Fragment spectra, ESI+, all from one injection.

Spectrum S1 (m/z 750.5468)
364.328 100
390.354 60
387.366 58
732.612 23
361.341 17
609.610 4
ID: Tentative composition C43H77NO7P+. This scan alone may not settle the call. tR 20.6 min.

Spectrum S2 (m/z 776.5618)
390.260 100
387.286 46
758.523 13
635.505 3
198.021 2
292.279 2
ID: Tentative composition C45H79NO7P+. tR 20.6 min.

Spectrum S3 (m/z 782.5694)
723.571 100 C41H81NaO6P+ (loss of CHNO2)
724.228 45
599.590 24
ID: Tentatively the lipid PC 34:1 (C42H82NO8P, [M+Na]+). This scan alone may not settle the call. tR 20.7 min.

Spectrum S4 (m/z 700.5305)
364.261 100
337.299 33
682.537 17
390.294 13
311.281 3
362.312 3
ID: Composition C39H75NO7P+; not identified further. This scan alone may not settle the call. tR 20.7 min.

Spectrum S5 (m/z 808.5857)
749.549 100 C42H79NaO7P+ (loss of C2H5NO)
750.158 53
625.516 32
748.819 10
ID: Tentative composition C44H84NNaO8P+. tR 20.8 min.

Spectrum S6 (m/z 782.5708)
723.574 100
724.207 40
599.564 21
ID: Tentative composition C42H82NNaO8P+. tR 20.9 min.

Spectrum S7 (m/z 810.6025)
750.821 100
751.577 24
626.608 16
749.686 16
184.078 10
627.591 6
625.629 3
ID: Tentative composition C46H85NO8P+. This scan alone may not settle the call. Some main peaks are unassigned, so the spectrum may be mixed. tR 20.9 min.

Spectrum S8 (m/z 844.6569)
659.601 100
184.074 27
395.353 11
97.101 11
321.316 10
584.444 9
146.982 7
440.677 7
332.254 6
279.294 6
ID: Small ions: 97.101 C7H13+. tR 20.9 min.

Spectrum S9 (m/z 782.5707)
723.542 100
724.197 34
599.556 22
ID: Tentative composition C42H82NNaO8P+. Some main peaks are unassigned, so the spectrum may be mixed. tR 21.0 min.

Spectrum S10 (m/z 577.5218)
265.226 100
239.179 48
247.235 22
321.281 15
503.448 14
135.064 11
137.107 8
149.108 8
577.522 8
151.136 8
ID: Composition C37H69O4+; not identified further. This scan alone may not settle the call. Some main peaks are unassigned, so the spectrum may be mixed. tR 21.0 min.

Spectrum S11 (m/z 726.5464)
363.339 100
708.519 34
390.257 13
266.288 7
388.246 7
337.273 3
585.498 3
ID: Tentative composition C41H77NO7P+. Likely class: Glycerophospholipids. tR 21.1 min.

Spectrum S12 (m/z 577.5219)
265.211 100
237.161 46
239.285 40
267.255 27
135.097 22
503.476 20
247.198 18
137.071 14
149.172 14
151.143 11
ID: Tentative composition C37H69O4+. This scan alone may not settle the call. Some main peaks are unassigned, so the spectrum may be mixed. tR 21.2 min.

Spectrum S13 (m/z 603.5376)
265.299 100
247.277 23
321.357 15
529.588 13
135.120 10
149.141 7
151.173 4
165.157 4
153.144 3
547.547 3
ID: Composition C39H71O4+; not identified further. This scan alone may not settle the call. Some main peaks are unassigned, so the spectrum may be mixed. tR 21.3 min.

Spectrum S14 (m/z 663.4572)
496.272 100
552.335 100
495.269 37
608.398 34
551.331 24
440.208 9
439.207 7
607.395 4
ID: Likely Tris(2,4-di-tert-butylphenyl)phosphate, CC(C)(C)c1ccc(OP(=O)(Oc2ccc(C(C)(C)C)cc2C(C)(C)C)Oc2ccc(C(C)(C)C)cc2C(C)(C)C)c(C(C)(C)C)c1 (C42H63O4P, [M+H]+). tR 21.4 min.

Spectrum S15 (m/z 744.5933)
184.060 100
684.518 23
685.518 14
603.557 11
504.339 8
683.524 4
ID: Tentative composition C42H83NO7P+. This scan alone may not settle the call. tR 21.7 min.

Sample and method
Organism: Homo sapiens
Acquired on: LTQ Orbitrap Velos
Preparation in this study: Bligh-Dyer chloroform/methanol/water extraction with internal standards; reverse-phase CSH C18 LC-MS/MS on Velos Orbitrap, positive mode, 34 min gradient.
Material: cells
Time: 48 h
Strain: HEK293T
Treatment: viral protein NSP8 plasmid
Title: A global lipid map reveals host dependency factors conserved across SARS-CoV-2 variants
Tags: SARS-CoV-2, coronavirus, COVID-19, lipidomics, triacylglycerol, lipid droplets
